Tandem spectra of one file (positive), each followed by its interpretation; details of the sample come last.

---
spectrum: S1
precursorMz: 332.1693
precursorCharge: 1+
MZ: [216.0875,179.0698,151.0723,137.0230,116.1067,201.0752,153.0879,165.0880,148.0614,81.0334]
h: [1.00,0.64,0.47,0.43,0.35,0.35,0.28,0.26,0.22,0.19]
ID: Tentative composition C15H26NO7+. This ion alone may not settle the call. Retention 176 s.

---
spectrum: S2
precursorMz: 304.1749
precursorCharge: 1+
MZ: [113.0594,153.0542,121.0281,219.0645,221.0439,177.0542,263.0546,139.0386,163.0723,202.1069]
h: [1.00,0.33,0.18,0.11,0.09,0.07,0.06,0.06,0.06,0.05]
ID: [M+NH4]+ of C14H22O6; best candidate, uncertain: C=C(C)C(=O)OCCOCCOCCOC(=O)C(=C)C. Retention 176 s.
Candidates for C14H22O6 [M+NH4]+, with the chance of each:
- 51% C=C(C)C(=O)OCCOCCOCCOC(=O)C(=C)C
- 3% 8-[2-(2-methylprop-2-enoyloxy)ethoxy]-8-oxooctanoic acid, C=C(C)C(=O)OCCOC(=O)CCCCCCC(=O)O
- 3% C=C(C)C(=O)OC(C)OCCOC(C)OC(=O)C(=C)C
- 43% none of these

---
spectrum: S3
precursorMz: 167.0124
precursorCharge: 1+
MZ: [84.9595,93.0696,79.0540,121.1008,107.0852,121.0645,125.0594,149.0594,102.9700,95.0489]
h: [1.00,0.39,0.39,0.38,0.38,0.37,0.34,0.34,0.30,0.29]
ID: Likely calcium adduct ion: CaC5H7N2O2+. This scan alone may not settle the call. Retention 168 s.

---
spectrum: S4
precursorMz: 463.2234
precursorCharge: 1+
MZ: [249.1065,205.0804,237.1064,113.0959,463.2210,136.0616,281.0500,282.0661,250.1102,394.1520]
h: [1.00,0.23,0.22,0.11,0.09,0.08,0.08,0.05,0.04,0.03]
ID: Fragments with one fitting formula: 136.0616 C5H6N5+, 113.0959 C7H13O+. Retention 171 s.

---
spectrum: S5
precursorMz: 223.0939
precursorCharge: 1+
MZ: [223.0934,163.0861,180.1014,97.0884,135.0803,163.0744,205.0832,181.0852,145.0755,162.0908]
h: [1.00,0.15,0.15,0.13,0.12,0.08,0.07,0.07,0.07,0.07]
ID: Main product ions: 205.0832 C10H14NaO3+, 181.0852 C10H13O3+, 163.0744 C10H11O2+, 135.0803 C9H11O+. Likely formula C10H16O4 ([M+Na]+, ion C10H16NaO4+). Retention 168 s.

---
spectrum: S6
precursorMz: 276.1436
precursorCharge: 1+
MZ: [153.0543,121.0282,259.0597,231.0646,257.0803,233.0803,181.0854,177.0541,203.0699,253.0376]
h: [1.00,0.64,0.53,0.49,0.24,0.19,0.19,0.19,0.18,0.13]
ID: Peaks explained: 181.0854 C10H13O3+, 177.0541 C10H9O3+, 121.0282 C7H5O2+. Likely formula C12H18O6 ([M+NH4]+, ion C12H22NO6+). Some main peaks are unassigned, so the spectrum may be mixed. Retention 169 s.

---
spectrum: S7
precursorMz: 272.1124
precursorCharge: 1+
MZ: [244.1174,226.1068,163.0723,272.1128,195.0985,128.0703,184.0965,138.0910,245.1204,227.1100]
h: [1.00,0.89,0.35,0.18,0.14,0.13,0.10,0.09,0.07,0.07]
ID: Tentative composition C12H18NO6+. This scan alone may not settle the call. Retention 179 s.

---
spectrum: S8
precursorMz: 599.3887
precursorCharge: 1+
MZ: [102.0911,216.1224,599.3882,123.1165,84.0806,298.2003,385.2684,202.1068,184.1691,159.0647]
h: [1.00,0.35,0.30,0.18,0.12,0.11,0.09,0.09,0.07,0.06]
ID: Tentative formulas, best first: C31H55N2O9+, score 0.60. Fragments with one fitting formula: 159.0647 C7H11O4+, 123.1165 C9H15+, 102.0911 C5H12NO+, 84.0806 C5H10N+. Retention 177 s.

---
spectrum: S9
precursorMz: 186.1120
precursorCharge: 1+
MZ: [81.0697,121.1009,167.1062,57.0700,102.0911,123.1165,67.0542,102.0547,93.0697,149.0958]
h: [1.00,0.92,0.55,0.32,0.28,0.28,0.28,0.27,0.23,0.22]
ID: Likely formula C9H15NO3 ([M+H]+, ion C9H16NO3+). This scan alone may not settle the call. Retention 167 s.
Candidates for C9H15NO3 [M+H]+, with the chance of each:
- 6% CC(=O)CC(=O)NC(=O)CC(C)C (in silico)
- 5% 2-methyl-N-(3-oxobutanoyl)butanamide, CCC(C)C(=O)NC(=O)CC(C)=O
- 4% N-(3-oxobutanoyl)pentanamide, CCCCC(=O)NC(=O)CC(C)=O
- 85% none of these

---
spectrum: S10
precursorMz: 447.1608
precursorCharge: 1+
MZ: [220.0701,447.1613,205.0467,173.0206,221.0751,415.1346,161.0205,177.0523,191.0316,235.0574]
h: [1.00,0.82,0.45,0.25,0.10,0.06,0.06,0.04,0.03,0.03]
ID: Fragment formulas: 205.0467 C9H10NaO4+, 173.0206 C8H6NaO3+. [M+Na]+ of C21H28O9; a weak lead is COc1cc(C(O)C(CO)Oc2c(OC)cc(C(C)O)cc2OC)cc(OC)c1O or something close to it. Retention 178 s.
Candidates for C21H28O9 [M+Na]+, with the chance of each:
- 35% COc1cc(C(O)C(CO)Oc2c(OC)cc(C(C)O)cc2OC)cc(OC)c1O
- 65% none of these

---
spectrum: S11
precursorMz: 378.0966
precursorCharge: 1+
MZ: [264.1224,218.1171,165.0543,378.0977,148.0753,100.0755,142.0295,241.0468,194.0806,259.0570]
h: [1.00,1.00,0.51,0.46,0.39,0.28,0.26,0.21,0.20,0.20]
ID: Fragments with one fitting formula: 100.0755 C5H10NO+. Retention 171 s.

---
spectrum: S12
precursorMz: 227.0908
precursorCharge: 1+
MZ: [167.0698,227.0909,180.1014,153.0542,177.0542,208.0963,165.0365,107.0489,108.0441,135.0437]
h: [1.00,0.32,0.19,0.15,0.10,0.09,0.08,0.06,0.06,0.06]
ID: Likely formula C11H14O5 ([M+H]+, ion C11H15O5+). Retention 171 s.

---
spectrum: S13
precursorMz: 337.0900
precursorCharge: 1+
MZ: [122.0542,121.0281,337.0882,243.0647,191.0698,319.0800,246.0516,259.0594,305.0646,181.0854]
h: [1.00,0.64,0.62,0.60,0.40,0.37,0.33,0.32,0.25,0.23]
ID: Losses from the precursor: H2O to 319.0800, CH4O to 305.0646. Retention 177 s.

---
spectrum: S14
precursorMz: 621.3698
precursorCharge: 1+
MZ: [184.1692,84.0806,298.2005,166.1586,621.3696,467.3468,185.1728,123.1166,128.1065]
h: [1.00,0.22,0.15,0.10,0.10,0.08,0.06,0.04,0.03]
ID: Fragments with one fitting formula: 166.1586 C11H20N+, 84.0806 C5H10N+. Retention 170 s.

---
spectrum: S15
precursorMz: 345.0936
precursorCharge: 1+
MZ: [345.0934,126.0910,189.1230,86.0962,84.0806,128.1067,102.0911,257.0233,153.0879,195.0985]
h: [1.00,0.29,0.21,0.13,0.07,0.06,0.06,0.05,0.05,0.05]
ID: Fragments with one fitting formula: 128.1067 C7H14NO+, 126.0910 C7H12NO+, 102.0911 C5H12NO+, 86.0962 C5H12N+, 84.0806 C5H10N+. Retention 177 s.

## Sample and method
Sample origin: Alternaria
MS platform: Q Exactive
This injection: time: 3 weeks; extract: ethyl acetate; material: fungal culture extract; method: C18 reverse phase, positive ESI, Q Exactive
Project: Chemical and Genetic Fungal Diversity
Keywords: LCMS, ALTERNARIA
MassIVE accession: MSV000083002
